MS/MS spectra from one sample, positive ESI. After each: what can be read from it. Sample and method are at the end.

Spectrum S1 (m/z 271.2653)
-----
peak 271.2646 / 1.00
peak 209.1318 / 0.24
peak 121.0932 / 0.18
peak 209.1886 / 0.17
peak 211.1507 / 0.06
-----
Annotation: Ion formula probably C17H35O2+. This scan alone may not settle the call. Retention 7.9 min.

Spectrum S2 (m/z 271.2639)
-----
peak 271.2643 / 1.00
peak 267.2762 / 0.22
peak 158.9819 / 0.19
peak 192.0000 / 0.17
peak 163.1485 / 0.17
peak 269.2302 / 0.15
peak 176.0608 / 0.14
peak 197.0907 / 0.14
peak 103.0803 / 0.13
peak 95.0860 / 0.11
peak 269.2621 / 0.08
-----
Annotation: Ion formula probably C17H35O2+. This scan alone may not settle the call. Retention 8.0 min.

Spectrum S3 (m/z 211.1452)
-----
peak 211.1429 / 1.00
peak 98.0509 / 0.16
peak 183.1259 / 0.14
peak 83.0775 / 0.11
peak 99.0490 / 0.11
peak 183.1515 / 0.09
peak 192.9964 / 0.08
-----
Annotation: Ion formula probably C11H19N2O2+. This scan alone may not settle the call. Retention 8.0 min.

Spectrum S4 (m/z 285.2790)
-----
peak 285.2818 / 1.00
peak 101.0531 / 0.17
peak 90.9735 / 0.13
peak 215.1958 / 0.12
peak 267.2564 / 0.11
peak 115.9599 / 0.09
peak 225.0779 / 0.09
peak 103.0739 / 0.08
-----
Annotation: Ion formula probably C18H37O2+. This scan alone may not settle the call. Retention 8.2 min.

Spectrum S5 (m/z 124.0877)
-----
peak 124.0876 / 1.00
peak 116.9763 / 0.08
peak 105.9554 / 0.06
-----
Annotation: Ion formula probably C6H10N3+. This scan alone may not settle the call. Retention 8.2 min.

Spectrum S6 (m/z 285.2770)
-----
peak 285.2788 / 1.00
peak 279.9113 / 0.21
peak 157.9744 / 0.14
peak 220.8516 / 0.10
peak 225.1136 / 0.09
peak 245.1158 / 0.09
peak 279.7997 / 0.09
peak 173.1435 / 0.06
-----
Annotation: The ion is C18H37O2+. This scan alone may not settle the call. Retention 8.2 min.

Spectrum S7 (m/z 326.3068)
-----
peak 285.2816 / 1.00 = C18H37O2+ (C2H3N lost)
peak 267.2605 / 0.39
peak 286.2828 / 0.28
peak 137.1311 / 0.22 = C10H17+ (C10H23NO2 lost)
peak 85.1015 / 0.21 = C6H13+
peak 285.2459 / 0.21
peak 109.0951 / 0.20
peak 83.0845 / 0.17 = C6H11+
peak 121.1057 / 0.17
peak 95.0850 / 0.15 = C7H11+
peak 191.1831 / 0.14
peak 303.2838 / 0.14
peak 228.0147 / 0.12
peak 218.9813 / 0.11
peak 287.2914 / 0.10 = C18H39O2+ (C2HN lost)
peak 199.1639 / 0.09
peak 267.2244 / 0.08
peak 272.7444 / 0.04
-----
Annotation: The ion is C20H40NO2+. This scan alone may not settle the call. Retention 8.2 min.
Structure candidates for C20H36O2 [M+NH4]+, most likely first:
  27% Sclareol, C=CC(C)(O)CCC1C(C)(O)CCC2C(C)(C)CCCC21C
  73% none of these

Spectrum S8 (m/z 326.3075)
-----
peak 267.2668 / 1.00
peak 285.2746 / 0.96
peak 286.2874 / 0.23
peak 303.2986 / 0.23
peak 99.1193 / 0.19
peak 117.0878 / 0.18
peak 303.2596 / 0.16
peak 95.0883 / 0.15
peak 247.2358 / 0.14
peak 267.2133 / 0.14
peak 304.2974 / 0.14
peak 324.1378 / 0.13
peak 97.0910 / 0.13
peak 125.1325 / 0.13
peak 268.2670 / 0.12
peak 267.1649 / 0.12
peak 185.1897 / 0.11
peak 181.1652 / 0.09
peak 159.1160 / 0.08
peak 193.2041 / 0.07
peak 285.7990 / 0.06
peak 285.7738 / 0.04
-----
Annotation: The ion is C20H40NO2+. This scan alone may not settle the call. Some main peaks are unassigned, so the spectrum may be mixed. Retention 8.3 min.

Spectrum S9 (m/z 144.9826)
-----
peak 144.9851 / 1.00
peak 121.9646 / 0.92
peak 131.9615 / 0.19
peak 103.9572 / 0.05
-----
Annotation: Reads as chromium adduct ion (CrC2H7NO3+). Retention 8.3 min.

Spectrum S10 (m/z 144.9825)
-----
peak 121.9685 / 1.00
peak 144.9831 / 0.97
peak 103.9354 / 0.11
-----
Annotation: Ion formula probably C5H2N2NaS+. This scan alone may not settle the call. Some main peaks are unassigned, so the spectrum may be mixed. Retention 8.3 min.

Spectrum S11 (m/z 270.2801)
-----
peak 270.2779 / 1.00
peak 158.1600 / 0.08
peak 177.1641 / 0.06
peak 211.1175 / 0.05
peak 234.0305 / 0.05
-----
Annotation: Ion formula probably C17H36NO+. This scan alone may not settle the call. Retention 8.4 min.

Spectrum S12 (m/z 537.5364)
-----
peak 282.2812 / 1.00 = C18H36NO+
peak 299.3081 / 0.54 = C18H39N2O+
peak 537.5323 / 0.54
peak 281.2970 / 0.25 = C18H37N2+
peak 285.0070 / 0.13
peak 299.0587 / 0.10
peak 329.8745 / 0.09
peak 284.2776 / 0.09
peak 340.0749 / 0.08
peak 399.2879 / 0.07
peak 519.4790 / 0.07
peak 206.9001 / 0.07
peak 301.3158 / 0.07
peak 281.7365 / 0.06
peak 310.3173 / 0.06
peak 282.3164 / 0.05 = C19H40N+
peak 495.2668 / 0.05
peak 535.5255 / 0.05
peak 283.2841 / 0.05
peak 300.3090 / 0.04
-----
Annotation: Likely formula C34H68N2O2 ([M+H]+, ion C34H69N2O2+). This scan alone may not settle the call. Retention 8.4 min.
Structure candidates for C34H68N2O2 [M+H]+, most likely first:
  45% N-[2-(hexadecanoylamino)ethyl]hexadecanamide, CCCCCCCCCCCCCCCC(=O)NCCNC(=O)CCCCCCCCCCCCCCC
  55% none of these

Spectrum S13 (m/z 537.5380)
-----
peak 282.2782 / 1.00 = C18H36NO+
peak 537.5364 / 0.66 = precursor
peak 299.3069 / 0.39 = C18H39N2O+
peak 281.2911 / 0.31
peak 283.2821 / 0.30
peak 284.2809 / 0.11
peak 268.1128 / 0.06
peak 242.8751 / 0.06
peak 307.1484 / 0.06
peak 342.7789 / 0.06
peak 497.1400 / 0.06
peak 192.0938 / 0.05
peak 285.1155 / 0.05
peak 381.2781 / 0.05
peak 516.9604 / 0.05
-----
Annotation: [M+H]+ of C34H68N2O2; a weak lead is N-[2-(hexadecanoylamino)ethyl]hexadecanamide, CCCCCCCCCCCCCCCC(=O)NCCNC(=O)CCCCCCCCCCCCCCC or something close to it. Likely class: Fatty Acyls. This scan alone may not settle the call. Retention 8.4 min.
Structure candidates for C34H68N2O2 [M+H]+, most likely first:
  63% N-[2-(hexadecanoylamino)ethyl]hexadecanamide, CCCCCCCCCCCCCCCC(=O)NCCNC(=O)CCCCCCCCCCCCCCC
  37% none of these

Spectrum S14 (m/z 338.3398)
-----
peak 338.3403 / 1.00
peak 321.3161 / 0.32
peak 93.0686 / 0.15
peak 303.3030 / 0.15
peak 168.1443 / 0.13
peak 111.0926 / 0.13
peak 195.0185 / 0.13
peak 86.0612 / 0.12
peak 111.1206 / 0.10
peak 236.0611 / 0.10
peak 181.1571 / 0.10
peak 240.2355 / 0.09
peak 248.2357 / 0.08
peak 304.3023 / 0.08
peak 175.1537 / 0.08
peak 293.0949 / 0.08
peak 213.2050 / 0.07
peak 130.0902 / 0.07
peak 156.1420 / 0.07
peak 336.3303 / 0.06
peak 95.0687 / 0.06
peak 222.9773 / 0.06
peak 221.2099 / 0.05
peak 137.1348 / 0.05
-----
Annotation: The ion is C22H44NO+. This scan alone may not settle the call. Retention 8.4 min.

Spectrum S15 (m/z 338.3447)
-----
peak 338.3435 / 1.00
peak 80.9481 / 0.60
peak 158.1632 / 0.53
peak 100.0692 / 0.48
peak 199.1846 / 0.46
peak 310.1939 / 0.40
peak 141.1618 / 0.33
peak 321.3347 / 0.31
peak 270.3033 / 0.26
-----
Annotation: Ion formula probably C22H44NO+. This scan alone may not settle the call. Some main peaks are unassigned, so the spectrum may be mixed. Retention 8.6 min.

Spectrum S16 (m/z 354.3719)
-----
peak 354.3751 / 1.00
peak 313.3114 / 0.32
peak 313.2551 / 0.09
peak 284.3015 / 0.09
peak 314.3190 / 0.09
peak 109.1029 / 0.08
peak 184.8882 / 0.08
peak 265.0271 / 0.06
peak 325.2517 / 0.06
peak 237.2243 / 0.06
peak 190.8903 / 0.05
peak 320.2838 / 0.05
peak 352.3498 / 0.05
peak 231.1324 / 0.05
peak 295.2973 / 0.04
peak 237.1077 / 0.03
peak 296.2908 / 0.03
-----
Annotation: The ion is C23H48NO+. This scan alone may not settle the call. Retention 8.7 min.

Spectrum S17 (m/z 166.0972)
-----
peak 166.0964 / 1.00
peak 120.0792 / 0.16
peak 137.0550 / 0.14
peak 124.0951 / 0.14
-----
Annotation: The ion is C8H12N3O+. This scan alone may not settle the call. Retention 8.9 min.

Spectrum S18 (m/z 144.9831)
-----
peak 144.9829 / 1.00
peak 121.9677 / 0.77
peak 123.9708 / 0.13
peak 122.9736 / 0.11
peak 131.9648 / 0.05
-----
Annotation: Ion formula probably C5H2N2NaS+. This scan alone may not settle the call. Some main peaks are unassigned, so the spectrum may be mixed. Retention 8.9 min.

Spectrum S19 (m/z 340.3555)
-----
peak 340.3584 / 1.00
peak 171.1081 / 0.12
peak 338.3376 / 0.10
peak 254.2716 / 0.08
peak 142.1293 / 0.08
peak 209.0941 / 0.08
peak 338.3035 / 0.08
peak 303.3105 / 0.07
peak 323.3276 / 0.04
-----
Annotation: The ion is C22H46NO+. This scan alone may not settle the call. Retention 8.9 min.

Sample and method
Source: Staphylococcus hominis
Mass spectrometer: maXis
Run details: setting: healthy human skin isolate; medium: Tryptic Soy Broth; extract: methanol; material: bacterial culture supernatant extract
Dataset: Staphylococcus healthy skin isolates
MassIVE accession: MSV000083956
